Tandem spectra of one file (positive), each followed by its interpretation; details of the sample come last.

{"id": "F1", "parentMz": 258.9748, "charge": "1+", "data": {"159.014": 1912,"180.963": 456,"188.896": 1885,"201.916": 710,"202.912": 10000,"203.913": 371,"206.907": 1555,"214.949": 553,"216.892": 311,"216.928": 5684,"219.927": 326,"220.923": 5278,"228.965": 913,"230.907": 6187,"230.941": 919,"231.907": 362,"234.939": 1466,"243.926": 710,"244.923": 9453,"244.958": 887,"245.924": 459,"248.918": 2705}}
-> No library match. No confident formula. Mass differences fit C3H6 to 216.928, C4H8 to 202.912. It comes off at 14.9 min.

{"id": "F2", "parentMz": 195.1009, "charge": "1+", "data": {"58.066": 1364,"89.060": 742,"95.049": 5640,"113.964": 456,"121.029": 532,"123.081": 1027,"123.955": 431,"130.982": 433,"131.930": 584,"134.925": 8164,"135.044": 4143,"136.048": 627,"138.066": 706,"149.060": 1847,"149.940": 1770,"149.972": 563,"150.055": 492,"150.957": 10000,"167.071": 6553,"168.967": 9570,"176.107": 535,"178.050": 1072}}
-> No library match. No confident formula. Mass differences fit C2H4 to 167.071, C2H6O to 149.060. Fragments with one fitting formula: 138.066 C6H8N3O+, 89.060 C4H9O2+, 58.066 C3H8N+. It comes off at 14.9 min.

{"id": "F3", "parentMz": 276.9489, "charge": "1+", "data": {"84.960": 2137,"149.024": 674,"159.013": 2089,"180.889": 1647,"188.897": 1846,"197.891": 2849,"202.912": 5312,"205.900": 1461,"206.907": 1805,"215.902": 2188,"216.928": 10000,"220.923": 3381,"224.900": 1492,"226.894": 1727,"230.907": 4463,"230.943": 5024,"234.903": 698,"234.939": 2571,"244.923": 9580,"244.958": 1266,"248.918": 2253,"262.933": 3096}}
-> Ion formula probably C10H7Cl2O3S+. It comes off at 14.9 min.
Fragment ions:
262.933 C9H5Cl2O3S+
248.918 C8H3Cl2O3S+
244.923 C9H3Cl2O2S+
234.939 C8H5Cl2O2S+
230.943 C9H5Cl2OS+
220.923 C7H3Cl2O2S+
216.928 C8H3Cl2OS+
149.024 C8H5O3+

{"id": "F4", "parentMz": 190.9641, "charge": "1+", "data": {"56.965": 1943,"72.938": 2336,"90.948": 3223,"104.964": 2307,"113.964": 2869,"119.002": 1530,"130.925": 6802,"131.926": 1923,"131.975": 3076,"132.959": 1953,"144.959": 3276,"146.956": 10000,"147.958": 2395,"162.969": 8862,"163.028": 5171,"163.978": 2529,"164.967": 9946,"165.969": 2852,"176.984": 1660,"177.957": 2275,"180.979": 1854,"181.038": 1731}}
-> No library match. No confident formula. Mass differences fit CO to 162.969, CH2O2 to 144.959, C3H2O3 to 104.964. It comes off at 15.0 min.

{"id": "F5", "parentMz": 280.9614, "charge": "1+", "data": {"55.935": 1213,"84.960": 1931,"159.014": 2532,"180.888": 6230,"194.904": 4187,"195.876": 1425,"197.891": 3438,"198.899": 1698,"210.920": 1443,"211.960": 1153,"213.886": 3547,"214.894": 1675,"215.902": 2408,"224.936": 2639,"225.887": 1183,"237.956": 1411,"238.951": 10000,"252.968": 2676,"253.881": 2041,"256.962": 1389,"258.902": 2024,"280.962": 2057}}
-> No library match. No confident formula. Mass differences fit CO to 252.968, C2H2O to 238.951, HNCO to 237.956. It comes off at 15.0 min.

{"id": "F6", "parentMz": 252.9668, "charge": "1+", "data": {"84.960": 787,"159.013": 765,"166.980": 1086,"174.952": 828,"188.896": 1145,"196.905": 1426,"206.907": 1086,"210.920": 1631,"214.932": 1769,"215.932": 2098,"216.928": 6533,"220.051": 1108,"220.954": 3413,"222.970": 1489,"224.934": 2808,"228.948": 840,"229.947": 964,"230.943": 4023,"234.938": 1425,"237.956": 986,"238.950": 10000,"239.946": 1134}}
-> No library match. No confident formula. Mass differences fit C3H6 to 210.920, C4H8 to 196.905. It comes off at 15.0 min.

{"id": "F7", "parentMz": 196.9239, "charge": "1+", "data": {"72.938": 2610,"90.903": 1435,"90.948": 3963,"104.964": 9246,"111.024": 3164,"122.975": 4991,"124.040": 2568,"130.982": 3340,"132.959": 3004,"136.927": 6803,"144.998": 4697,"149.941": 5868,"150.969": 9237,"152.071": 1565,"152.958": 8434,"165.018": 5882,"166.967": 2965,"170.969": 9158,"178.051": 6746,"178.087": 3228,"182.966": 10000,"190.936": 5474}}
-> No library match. No confident formula. It comes off at 15.0 min.

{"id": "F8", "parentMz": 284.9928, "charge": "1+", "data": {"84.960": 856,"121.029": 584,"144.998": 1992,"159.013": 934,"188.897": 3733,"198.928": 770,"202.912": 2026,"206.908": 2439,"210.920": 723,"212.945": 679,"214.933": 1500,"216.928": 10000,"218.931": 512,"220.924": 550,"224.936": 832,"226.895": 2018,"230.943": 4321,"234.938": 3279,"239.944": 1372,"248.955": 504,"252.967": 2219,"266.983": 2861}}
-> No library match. No confident formula. Mass differences fit H2O to 266.983, CH4O to 252.967. It comes off at 15.0 min.

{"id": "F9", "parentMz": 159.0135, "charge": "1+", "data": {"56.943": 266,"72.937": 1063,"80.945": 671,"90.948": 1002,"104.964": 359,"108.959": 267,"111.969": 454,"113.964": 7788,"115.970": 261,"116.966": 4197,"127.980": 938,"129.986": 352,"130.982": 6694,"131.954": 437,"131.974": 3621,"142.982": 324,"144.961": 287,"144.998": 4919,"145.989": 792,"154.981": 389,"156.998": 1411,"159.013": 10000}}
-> Likely inorganic or metal-containing ion. It comes off at 15.0 min.

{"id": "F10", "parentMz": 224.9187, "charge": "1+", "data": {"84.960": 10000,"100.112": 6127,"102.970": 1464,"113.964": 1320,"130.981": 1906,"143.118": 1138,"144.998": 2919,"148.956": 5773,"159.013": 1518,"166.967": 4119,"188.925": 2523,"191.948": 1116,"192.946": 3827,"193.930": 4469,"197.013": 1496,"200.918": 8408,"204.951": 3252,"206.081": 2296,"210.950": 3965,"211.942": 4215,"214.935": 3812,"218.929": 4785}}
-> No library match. No confident formula. It comes off at 15.0 min.

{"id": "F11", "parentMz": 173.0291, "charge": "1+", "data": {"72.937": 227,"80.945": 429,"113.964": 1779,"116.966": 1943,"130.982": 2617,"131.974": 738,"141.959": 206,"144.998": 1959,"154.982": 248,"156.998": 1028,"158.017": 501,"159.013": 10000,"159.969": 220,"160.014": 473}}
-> Likely magnesium adduct ion: MgC4H6N4ONa+. It comes off at 15.0 min.

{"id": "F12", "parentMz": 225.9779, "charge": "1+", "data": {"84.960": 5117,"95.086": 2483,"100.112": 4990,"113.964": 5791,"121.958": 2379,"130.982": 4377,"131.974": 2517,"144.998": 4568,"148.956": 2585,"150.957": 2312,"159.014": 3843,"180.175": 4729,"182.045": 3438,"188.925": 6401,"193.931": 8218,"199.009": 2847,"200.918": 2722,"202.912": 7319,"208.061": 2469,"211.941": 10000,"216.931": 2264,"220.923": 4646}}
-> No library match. No confident formula. Mass differences fit C2H8NO4P to 84.960. It comes off at 15.1 min.

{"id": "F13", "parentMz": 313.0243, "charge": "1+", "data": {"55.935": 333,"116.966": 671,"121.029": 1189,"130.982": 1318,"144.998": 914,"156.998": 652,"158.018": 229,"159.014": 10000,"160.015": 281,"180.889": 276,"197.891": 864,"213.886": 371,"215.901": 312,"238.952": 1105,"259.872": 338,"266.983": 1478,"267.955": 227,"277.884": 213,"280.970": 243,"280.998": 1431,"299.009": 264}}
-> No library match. Tentative formulas, best first: C9H15O8P2+ (70% of fragment height). Mass differences fit CH4O to 280.998, C2H6O to 266.983. It comes off at 15.1 min.

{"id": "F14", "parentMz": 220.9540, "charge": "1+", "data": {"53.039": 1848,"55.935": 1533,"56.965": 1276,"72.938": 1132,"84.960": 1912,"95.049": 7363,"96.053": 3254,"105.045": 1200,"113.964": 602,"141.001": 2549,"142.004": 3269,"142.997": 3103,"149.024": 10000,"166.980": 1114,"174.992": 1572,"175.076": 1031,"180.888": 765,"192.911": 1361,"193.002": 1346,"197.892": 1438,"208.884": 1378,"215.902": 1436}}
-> Likely metal adduct ion. It comes off at 15.1 min.

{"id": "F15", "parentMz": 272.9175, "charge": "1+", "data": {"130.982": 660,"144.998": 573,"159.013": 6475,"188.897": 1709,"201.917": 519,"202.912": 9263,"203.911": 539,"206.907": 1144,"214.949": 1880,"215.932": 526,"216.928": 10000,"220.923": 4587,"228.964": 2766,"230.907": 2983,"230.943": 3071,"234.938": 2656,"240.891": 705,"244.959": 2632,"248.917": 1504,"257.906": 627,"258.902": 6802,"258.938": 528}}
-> Likely inorganic or metal-containing ion. It comes off at 15.1 min.

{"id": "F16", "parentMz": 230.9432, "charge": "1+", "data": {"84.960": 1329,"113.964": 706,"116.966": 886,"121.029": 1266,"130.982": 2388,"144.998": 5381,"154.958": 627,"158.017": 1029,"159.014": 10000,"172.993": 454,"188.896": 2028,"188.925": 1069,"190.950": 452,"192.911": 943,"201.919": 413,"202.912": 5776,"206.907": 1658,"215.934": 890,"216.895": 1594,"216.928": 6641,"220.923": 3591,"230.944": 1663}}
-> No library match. No confident formula. Mass differences fit C2H4 to 202.912, C3H6 to 188.896. It comes off at 15.1 min.

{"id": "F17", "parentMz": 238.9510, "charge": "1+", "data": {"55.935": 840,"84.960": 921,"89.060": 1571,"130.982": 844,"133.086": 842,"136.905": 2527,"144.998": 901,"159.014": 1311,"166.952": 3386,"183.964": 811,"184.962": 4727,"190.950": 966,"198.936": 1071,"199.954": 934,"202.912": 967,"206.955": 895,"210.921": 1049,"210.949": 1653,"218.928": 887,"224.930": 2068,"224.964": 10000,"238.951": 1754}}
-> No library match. No confident formula. Mass differences fit C2H4 to 210.921. It comes off at 15.1 min.

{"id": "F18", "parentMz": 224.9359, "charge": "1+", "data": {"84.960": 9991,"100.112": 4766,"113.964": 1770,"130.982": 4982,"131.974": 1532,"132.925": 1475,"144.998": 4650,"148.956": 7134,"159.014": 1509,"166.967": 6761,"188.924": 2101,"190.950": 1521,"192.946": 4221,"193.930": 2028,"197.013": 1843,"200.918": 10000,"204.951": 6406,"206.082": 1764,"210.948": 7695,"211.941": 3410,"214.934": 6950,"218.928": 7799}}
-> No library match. No confident formula. Mass differences fit H2S to 190.950. It comes off at 15.1 min.

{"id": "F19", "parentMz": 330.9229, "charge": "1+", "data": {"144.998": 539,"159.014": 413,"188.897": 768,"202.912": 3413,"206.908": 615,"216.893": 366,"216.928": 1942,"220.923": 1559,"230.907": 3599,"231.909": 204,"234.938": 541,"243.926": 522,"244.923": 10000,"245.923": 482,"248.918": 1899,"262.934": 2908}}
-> Likely inorganic or metal-containing ion. It comes off at 15.1 min.

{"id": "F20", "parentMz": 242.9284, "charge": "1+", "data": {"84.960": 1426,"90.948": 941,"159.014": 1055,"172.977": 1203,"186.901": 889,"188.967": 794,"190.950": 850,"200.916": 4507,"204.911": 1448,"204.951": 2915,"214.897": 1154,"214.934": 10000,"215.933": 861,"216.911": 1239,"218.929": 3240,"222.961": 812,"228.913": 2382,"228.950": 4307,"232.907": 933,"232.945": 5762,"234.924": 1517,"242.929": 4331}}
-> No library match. No confident formula. Mass differences fit CO to 214.934, C2H4 to 214.897. It comes off at 15.1 min.

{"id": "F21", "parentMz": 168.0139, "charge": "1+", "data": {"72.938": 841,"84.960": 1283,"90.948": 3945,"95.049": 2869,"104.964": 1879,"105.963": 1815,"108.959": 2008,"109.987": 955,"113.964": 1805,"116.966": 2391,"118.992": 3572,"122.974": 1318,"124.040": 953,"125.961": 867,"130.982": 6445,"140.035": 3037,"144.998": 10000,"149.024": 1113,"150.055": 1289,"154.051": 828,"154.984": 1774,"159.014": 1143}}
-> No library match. No confident formula. It comes off at 15.1 min.

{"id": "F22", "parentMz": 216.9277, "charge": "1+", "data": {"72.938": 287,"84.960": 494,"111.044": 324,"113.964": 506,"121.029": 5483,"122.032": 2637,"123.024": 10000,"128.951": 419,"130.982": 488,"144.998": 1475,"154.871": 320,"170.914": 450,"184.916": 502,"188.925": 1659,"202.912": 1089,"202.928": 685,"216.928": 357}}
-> Ion formula probably C9H3ClKS+. Much of the strong signal is not assigned to this ion. It comes off at 15.2 min.

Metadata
MS platform: Q Exactive
Study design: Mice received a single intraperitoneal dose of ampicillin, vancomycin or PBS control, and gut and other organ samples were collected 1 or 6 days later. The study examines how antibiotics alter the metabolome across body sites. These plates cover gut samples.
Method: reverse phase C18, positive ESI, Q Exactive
Run type: blank
Dataset: ABX 3D Mouse Plates 1-16
Keywords: 3DMouse
